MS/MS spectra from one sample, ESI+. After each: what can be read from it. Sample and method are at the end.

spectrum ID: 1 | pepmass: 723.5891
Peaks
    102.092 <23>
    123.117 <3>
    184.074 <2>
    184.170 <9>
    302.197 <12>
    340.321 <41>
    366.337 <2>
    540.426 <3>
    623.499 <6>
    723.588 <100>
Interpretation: Ion formula probably C42H79N2O7+. Estimated probability 0.62. Elutes at 3074 s.
Fragment ions: m/z 723.588 C42H79N2O7+ (precursor); m/z 540.426 C31H58NO6+; m/z 366.337 C23H44NO2+; m/z 340.321 C21H42NO2+; m/z 302.197 C15H28NO5+; m/z 184.170 C11H22NO+; m/z 123.117 C9H15+; m/z 102.092 C5H12NO+

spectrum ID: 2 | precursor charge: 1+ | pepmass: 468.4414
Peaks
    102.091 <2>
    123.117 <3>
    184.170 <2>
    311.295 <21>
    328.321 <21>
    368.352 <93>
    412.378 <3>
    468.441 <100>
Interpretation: Ion formula probably C29H58NO3+. Estimated probability 0.60. Elutes at 3064 s.
Structure candidates for C29H57NO3 [M+H]+, most likely first: CCCCCCCCCCCCCCCCCC(=O)OCCN1C(C)(C)CC(O)CC1(C)C (46%); none of these (54%)
Fragment ions: m/z 468.441 C29H58NO3+ (precursor); m/z 368.352 C23H46NO2+; m/z 328.321 C20H42NO2+; m/z 311.295 C20H39O2+

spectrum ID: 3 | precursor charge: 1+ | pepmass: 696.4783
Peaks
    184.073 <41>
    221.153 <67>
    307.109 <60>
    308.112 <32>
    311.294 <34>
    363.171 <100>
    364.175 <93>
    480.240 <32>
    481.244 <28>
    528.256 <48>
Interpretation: Unassigned. Elutes at 2921 s.

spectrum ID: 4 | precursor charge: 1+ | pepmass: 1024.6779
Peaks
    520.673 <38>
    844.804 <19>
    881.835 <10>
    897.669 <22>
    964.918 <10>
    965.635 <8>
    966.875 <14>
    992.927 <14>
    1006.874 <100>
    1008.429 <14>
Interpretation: Ion formula probably C52H98NO18+. This ion alone may not settle the call. Much of the strong signal is not assigned to this ion. Elutes at 2942 s.

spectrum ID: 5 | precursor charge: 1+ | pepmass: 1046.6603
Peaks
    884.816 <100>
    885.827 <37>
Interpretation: Ion formula probably C52H97NNaO18+. This scan alone may not settle the call. Elutes at 2953 s.

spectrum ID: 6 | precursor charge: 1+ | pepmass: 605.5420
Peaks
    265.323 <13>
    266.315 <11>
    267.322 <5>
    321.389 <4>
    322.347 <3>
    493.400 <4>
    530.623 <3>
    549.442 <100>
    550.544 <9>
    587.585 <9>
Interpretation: Ion formula probably C39H71O4+. What was isolated is the M+2 isotope of that ion. Elutes at 3006 s.

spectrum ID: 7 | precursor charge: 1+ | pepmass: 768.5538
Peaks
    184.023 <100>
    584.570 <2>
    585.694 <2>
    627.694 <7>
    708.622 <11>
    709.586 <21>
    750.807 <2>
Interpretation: C43H79NO8P+; most likely C43H78NO8P as [M+H]+. No structure assigned. Estimated probability 0.75. Elutes at 3067 s.
Fragment ions: m/z 184.023 C7H6NO5+

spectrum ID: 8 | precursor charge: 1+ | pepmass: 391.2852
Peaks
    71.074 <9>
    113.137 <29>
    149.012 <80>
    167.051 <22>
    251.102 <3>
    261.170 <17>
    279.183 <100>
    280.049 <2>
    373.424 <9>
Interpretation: The ion is C24H39O4+. This scan alone may not settle the call. Much of the strong signal is not assigned to this ion. Elutes at 2934 s.

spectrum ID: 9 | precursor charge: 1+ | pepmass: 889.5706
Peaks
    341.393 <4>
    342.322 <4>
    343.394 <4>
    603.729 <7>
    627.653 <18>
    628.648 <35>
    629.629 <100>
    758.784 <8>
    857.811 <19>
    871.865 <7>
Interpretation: Ion formula probably C47H84O13P+. What was isolated is the M+2 isotope of that ion. Elutes at 3016 s.

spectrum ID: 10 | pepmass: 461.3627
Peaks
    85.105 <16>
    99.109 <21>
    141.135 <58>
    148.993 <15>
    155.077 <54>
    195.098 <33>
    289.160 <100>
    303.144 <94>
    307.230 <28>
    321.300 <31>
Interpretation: Ion formula probably C29H49O4+. This scan alone may not settle the call. Much of the strong signal is not assigned to this ion. Elutes at 3018 s.

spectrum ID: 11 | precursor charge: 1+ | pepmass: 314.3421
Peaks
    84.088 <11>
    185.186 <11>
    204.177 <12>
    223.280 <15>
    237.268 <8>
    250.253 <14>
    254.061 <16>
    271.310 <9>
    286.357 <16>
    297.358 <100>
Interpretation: Ion formula probably C20H44NO+. Much of the strong signal is not assigned to this ion. Elutes at 2947 s.

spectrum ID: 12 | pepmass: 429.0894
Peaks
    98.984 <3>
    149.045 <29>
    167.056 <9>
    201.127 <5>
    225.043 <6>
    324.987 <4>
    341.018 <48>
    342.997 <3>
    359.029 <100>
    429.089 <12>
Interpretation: Reads as siloxane background ion. Estimated probability 0.95. Elutes at 2976 s.

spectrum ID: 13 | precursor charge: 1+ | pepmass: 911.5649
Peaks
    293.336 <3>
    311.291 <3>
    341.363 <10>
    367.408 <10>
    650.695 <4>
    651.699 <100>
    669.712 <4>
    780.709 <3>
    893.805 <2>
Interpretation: The ion is C49H84O13P+. This scan alone may not settle the call. Much of the strong signal is not assigned to this ion. Elutes at 2980 s.

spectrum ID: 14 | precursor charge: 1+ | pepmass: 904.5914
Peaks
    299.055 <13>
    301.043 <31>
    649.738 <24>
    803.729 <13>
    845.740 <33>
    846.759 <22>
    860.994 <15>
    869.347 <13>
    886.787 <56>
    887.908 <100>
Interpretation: Ion formula probably C47H87NO13P+. Much of the strong signal is not assigned to this ion. Elutes at 3002 s.

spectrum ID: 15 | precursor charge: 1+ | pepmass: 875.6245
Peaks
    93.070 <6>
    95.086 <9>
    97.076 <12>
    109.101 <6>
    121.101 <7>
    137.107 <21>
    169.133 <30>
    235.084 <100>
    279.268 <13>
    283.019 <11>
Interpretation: Small ions: 137.107 C8H13N2+, 121.101 C9H13+, 109.101 C8H13+, 97.076 C5H9N2+, 95.086 C7H11+, 93.070 C7H9+. Elutes at 3085 s.

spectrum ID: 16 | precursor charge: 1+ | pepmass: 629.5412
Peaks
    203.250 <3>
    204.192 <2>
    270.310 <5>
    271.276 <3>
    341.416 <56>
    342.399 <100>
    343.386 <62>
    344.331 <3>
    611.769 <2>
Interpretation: Ion formula probably C41H71O4+. What was isolated is the M+2 isotope of that ion. Elutes at 3012 s.

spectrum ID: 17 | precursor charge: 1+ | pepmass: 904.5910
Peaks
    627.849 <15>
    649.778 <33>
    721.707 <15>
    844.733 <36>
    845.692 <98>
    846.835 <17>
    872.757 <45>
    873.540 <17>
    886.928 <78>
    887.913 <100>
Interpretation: Ion formula probably C47H87NO13P+. Much of the strong signal is not assigned to this ion. Elutes at 3064 s.

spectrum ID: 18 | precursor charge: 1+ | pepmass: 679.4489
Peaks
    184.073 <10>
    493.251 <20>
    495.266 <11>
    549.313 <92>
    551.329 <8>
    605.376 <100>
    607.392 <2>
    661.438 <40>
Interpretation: Mass differences fit H2O to 661.438. Ranked ion formulas (unconfirmed): C44H59N2O4+ (97% of fragment height). Elutes at 2988 s.

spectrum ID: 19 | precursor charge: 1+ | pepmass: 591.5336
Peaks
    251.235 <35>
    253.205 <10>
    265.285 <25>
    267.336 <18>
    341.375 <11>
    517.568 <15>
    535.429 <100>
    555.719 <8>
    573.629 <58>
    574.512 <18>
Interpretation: The ion is C38H71O4+. This scan alone may not settle the call. Elutes at 3088 s.

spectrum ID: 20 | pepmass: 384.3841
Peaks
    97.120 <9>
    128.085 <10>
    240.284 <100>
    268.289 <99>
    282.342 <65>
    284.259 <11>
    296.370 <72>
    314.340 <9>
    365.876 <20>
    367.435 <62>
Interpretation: Ion formula probably C24H50NO2+. Much of the strong signal is not assigned to this ion. Elutes at 2991 s.

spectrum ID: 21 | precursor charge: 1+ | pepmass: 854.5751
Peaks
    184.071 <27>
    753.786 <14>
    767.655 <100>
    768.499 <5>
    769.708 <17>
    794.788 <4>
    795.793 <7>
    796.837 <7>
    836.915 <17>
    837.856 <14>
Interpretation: Ion formula probably C50H81NO8P+. This scan alone may not settle the call. Much of the strong signal is not assigned to this ion. Elutes at 2921 s.

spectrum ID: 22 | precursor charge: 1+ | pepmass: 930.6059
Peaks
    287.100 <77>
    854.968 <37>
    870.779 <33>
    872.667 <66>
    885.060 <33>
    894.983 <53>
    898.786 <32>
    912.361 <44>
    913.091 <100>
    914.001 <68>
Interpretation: Ion formula probably C49H89NO13P+. Much of the strong signal is not assigned to this ion. Elutes at 3059 s.

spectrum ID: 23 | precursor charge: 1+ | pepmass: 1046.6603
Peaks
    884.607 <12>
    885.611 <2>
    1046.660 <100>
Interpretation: [M+Na]+ of C52H97NO18; a weak lead is iGb3Cer d18:1/16:0, CCCCCCCCCCCCCC=CC(O)C(COC1OC(CO)C(OC2OC(CO)C(O)C(OC3OC(CO)C(O)C(O)C3O)C2O)C(O)C1O)NC(=O)CCCCCCCCCCCCCCC or something close to it. Estimated probability 0.51. Elutes at 2952 s.
Structure candidates for C52H97NO18 [M+Na]+, most likely first: CCCCCCCCCCCCCC=CC(O)C(COC1OC(CO)C(OC2OC(CO)C(OC3OC(CO)C(O)C(O)C3O)C(O)C2O)C(O)C1O)NC(=O)CCCCCCCCCCCCCCC (11%); iGb3Cer d18:1/16:0, CCCCCCCCCCCCCC=CC(O)C(COC1OC(CO)C(OC2OC(CO)C(O)C(OC3OC(CO)C(O)C(O)C3O)C2O)C(O)C1O)NC(=O)CCCCCCCCCCCCCCC (7%); none of these (82%)
Fragment ions: m/z 1046.660 C52H97NNaO18+ (precursor); m/z 884.607 C46H87NNaO13+

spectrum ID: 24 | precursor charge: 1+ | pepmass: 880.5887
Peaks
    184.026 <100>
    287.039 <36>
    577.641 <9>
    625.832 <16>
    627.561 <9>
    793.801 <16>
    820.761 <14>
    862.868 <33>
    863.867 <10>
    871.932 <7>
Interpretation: Ion formula probably C45H87NO13P+. This ion alone may not settle the call. Much of the strong signal is not assigned to this ion. Elutes at 2974 s.

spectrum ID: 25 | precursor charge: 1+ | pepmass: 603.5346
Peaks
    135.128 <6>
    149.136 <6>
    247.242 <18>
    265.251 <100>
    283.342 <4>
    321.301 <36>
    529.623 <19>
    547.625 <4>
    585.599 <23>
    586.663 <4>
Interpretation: Ion formula probably C39H71O4+. Estimated probability 0.84. Elutes at 2968 s.
Fragment ions: m/z 265.251 C18H33O+; m/z 247.242 C18H31+

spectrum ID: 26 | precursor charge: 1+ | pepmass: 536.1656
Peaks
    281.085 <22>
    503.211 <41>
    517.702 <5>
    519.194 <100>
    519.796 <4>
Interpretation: Reads as siloxane background ion. This scan alone may not settle the call. Estimated probability 0.93. Elutes at 2945 s.

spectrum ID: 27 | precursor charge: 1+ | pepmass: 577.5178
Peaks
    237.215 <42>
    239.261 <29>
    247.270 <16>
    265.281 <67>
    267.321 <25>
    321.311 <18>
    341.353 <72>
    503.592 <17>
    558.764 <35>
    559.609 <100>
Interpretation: The ion is C37H69O4+. This scan alone may not settle the call. Elutes at 3087 s.

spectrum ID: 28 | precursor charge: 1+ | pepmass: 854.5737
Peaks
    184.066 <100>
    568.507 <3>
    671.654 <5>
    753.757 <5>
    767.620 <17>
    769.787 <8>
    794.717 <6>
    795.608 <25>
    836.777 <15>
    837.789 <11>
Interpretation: Ion formula probably C50H81NO8P+. This scan alone may not settle the call. Estimated probability 0.66. Elutes at 2983 s.

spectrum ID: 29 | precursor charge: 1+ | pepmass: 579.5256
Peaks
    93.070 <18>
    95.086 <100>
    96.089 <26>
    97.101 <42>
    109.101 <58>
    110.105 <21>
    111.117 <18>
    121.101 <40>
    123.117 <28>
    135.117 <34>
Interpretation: Small ions: 135.117 C10H15+, 123.117 C9H15+, 121.101 C9H13+, 111.117 C8H15+, 109.101 C8H13+, 97.101 C7H13+, 95.086 C7H11+, 93.070 C7H9+. Ranked ion formulas (unconfirmed): C37H72O2P+ (68% of fragment height); C39H67N2O+ (68% of fragment height). Elutes at 2960 s.

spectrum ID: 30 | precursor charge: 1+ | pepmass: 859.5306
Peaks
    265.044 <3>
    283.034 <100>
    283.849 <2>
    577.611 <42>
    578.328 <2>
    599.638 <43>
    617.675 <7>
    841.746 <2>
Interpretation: Probably PI 34:1, C43H81O13P, as [M+Na]+. This scan alone may not settle the call. Estimated probability 0.71. Elutes at 2928 s.
Fragment ions: m/z 283.034 C10H13NaO6P+

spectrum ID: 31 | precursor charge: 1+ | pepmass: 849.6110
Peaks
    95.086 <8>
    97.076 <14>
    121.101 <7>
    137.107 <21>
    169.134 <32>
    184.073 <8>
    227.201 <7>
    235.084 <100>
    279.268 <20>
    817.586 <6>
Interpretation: Small ions: 137.107 C8H13N2+, 121.101 C9H13+, 97.076 C5H9N2+, 95.086 C7H11+. Elutes at 3072 s.

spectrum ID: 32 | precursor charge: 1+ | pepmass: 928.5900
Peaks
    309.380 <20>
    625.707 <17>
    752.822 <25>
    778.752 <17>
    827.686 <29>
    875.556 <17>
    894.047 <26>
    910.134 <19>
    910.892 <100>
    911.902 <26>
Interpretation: Ion formula probably C49H87NO13P+. This scan alone may not settle the call. Much of the strong signal is not assigned to this ion. Elutes at 2973 s.

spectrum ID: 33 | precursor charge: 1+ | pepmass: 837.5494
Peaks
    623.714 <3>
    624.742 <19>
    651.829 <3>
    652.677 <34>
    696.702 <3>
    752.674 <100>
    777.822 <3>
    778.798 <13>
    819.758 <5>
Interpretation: Ion formula probably C43H82O13P+. This ion alone may not settle the call. Much of the strong signal is not assigned to this ion. Elutes at 2932 s.

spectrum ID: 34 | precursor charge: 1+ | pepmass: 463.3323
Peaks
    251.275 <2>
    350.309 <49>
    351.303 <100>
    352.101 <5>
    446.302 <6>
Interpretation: [M+H]+ of C30H42N2O2; a weak lead is 1,4-bis(octylamino)anthracene-9,10-dione, CCCCCCCCNc1ccc(NCCCCCCCC)c2c1C(=O)c1ccccc1C2=O or something close to it. This scan alone may not settle the call. Estimated probability 0.52. Elutes at 3071 s.
Structure candidates for C30H42N2O2 [M+H]+, most likely first: 1,4-bis(octylamino)anthracene-9,10-dione, CCCCCCCCNc1ccc(NCCCCCCCC)c2c1C(=O)c1ccccc1C2=O (23%); 1,4-bis(2-ethylhexylamino)anthracene-9,10-dione, CCCCC(CC)CNc1ccc(NCC(CC)CCCC)c2c1C(=O)c1ccccc1C2=O (23%); none of these (54%)
Fragment ions: m/z 446.302 C30H40NO2+ (loss of NH3)

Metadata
Organism: Homo sapiens
MS platform: LTQ Orbitrap Velos
Study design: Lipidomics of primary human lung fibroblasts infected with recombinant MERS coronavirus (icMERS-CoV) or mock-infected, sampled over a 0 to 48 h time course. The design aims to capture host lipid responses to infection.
Run details: treatment: icMERS-CoV infection; material: primary lung fibroblasts; method: lipidomics LC-MS/MS, HSST3 column, positive mode; time: 48 h
Data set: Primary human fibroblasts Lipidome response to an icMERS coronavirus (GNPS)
